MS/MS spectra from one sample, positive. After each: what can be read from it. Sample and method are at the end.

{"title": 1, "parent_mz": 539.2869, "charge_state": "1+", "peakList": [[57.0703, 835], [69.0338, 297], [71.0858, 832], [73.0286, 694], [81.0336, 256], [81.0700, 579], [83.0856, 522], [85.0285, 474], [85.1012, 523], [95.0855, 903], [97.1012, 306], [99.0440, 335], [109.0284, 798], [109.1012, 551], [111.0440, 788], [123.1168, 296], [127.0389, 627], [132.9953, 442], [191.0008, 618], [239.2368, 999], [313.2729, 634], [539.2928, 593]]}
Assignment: By mass alone: 111.0440 C6H7O2+, 109.0284 C6H5O2+, 95.0855 C7H11+, 71.0858 C5H11+, 57.0703 C4H9+. No formula scored well. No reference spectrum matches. Retention time: 4.3 min.

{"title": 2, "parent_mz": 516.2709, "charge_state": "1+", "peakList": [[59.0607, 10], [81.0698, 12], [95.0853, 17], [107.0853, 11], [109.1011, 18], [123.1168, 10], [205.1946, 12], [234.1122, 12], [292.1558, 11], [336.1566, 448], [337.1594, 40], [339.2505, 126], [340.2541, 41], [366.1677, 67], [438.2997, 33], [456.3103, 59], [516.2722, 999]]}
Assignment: Tentative composition C30H39NNaO5+. Another ion of the same compound would help confirm this. Retention time: 4.4 min.

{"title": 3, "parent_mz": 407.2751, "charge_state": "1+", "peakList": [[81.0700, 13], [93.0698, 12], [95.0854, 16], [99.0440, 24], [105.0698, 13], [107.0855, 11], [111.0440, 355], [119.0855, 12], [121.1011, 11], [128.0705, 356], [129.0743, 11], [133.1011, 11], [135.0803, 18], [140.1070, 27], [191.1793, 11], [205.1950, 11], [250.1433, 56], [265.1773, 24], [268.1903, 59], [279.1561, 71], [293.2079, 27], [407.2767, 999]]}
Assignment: By mass alone: 140.1070 C8H14NO+, 135.0803 C9H11O+, 128.0705 C6H10NO2+, 111.0440 C6H7O2+, 99.0440 C5H7O2+. No formula scored well. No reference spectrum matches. Retention time: 4.5 min.

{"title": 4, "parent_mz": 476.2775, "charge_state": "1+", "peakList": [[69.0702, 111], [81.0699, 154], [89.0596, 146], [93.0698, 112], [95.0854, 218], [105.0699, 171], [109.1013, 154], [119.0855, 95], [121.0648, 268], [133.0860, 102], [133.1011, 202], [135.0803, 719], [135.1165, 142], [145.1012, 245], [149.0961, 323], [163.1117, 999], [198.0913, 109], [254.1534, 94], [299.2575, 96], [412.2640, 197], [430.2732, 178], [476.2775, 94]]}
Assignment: Losses from the precursor: CH2O2 to 430.2732. By mass alone: 163.1117 C11H15O+, 149.0961 C10H13O+, 145.1012 C11H13+, 135.0803 C9H11O+, 121.0648 C8H9O+. Ranked ion formulas (unconfirmed): C23H43NO7P+ (score 0.45, explains 95%). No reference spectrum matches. Retention time: 4.4 min.

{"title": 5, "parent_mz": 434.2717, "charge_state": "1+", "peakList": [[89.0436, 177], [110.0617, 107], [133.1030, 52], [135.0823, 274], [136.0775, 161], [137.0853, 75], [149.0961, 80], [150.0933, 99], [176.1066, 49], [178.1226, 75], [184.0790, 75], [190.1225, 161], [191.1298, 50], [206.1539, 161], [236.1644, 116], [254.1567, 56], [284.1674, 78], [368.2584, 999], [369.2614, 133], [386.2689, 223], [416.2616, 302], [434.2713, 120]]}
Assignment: Losses from the precursor: H2O to 416.2616, CH4S to 386.2689. C25H40NO3S+; most likely C25H39NO3S as [M+H]+. No structure assigned. Retention time: 4.4 min.

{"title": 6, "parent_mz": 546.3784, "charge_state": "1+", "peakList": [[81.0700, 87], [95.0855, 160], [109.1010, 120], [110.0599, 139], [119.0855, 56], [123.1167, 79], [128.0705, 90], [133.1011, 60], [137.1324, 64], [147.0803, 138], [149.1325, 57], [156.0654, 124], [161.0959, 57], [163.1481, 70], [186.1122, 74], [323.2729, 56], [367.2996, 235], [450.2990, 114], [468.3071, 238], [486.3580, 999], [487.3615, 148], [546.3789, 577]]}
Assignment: Losses from the precursor: C2H4O2 to 486.3580. Tentative composition C32H52NO6+. Retention time: 4.5 min.

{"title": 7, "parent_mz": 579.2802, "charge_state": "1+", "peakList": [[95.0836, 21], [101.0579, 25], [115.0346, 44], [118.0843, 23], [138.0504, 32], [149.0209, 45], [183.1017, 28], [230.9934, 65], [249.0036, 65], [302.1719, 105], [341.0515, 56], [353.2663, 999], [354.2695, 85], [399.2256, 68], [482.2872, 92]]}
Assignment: Likely the lipid SQMG 16:0 (C25H48O11S, [M+Na]+). Retention time: 4.3 min.

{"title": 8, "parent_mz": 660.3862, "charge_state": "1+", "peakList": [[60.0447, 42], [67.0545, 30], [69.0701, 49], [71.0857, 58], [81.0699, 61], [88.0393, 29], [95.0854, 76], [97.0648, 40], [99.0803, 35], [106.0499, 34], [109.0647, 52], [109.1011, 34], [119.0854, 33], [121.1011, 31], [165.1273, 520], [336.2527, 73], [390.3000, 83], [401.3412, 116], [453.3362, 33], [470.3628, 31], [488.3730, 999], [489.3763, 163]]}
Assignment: C33H59NO10P+; most likely C33H58NO10P as [M+H]+. No structure assigned. Retention time: 4.5 min.

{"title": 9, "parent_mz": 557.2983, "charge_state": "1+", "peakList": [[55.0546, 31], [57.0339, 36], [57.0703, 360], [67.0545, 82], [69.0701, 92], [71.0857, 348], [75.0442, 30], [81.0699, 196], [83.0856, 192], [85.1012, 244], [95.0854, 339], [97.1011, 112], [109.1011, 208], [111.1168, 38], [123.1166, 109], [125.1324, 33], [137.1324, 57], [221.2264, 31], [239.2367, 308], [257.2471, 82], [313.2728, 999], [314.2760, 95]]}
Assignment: Likely the lipid SQMG 16:0 (C25H48O11S, [M+H]+). Retention time: 4.3 min.

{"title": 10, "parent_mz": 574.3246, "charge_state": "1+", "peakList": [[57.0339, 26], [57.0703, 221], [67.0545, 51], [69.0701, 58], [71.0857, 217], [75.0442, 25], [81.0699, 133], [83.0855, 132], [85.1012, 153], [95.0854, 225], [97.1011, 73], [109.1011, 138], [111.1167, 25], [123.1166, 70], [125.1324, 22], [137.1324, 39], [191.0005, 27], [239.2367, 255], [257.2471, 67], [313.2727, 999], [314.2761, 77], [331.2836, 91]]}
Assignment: A weak lead: SQMG 16:0, C25H48O11S, [M+NH4]+. Retention time: 4.3 min.

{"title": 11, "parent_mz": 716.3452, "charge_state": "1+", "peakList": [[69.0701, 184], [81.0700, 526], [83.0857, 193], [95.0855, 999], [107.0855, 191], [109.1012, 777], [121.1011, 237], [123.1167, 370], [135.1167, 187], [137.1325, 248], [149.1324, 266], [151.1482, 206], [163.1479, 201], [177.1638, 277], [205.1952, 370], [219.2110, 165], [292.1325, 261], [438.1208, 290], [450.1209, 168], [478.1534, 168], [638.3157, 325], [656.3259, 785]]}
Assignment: Losses from the precursor: C2H4O2 to 656.3259. Tentative composition C32H55NNaO15+. Another ion of the same compound would help confirm this. Retention time: 4.4 min.

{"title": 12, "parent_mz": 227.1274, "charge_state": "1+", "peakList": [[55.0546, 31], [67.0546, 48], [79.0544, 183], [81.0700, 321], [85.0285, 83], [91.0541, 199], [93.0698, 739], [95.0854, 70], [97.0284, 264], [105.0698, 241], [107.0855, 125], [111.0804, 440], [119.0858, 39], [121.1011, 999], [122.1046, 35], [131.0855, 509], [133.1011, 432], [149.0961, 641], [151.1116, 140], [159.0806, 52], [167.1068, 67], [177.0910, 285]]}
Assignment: Losses from the precursor: C6H10O4 to 81.0700. C12H19O4+; most likely C12H18O4 as [M+H]+. No structure assigned. This scan alone may not settle the call. Retention time: 4.4 min.
Structure candidates for C12H18O4 [M+H]+, most likely first: COC1C(O)C2C3C(=O)OCC3C1C2(C)C: 0.18; none of these: 0.82

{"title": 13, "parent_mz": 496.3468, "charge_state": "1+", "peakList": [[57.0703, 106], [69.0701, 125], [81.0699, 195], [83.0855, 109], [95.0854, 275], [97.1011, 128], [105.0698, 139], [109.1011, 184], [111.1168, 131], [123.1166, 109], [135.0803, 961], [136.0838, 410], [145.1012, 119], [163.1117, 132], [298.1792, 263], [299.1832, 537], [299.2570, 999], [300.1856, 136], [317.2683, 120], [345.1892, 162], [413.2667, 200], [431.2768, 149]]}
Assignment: By mass alone: 135.0803 C9H11O+, 109.1011 C8H13+, 105.0698 C8H9+, 95.0854 C7H11+, 81.0699 C6H9+. No formula scored well. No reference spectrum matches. Retention time: 4.3 min.

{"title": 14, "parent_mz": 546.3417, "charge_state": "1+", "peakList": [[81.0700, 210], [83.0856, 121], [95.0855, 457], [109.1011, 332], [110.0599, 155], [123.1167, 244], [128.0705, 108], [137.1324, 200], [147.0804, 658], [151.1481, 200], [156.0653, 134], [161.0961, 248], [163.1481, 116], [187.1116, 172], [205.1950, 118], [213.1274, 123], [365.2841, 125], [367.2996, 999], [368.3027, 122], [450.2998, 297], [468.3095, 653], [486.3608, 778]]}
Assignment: C31H48NO7+; most likely C31H47NO7 as [M+H]+. No structure assigned. Retention time: 4.5 min.

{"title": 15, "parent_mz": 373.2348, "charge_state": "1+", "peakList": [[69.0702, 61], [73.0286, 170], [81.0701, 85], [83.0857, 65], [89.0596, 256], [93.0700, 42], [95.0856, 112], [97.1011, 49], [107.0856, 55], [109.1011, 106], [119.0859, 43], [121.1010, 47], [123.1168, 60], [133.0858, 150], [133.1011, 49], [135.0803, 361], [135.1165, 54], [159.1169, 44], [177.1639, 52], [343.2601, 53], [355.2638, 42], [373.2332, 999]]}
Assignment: Tentative composition C21H34NaO4+. Retention time: 4.5 min.

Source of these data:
Source given for the study: environmental samples
MS platform: Q Exactive
Preparation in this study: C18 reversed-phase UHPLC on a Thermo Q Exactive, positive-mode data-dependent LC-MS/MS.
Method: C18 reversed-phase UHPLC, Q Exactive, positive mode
Project: EMP 500 Metabolomics
MassIVE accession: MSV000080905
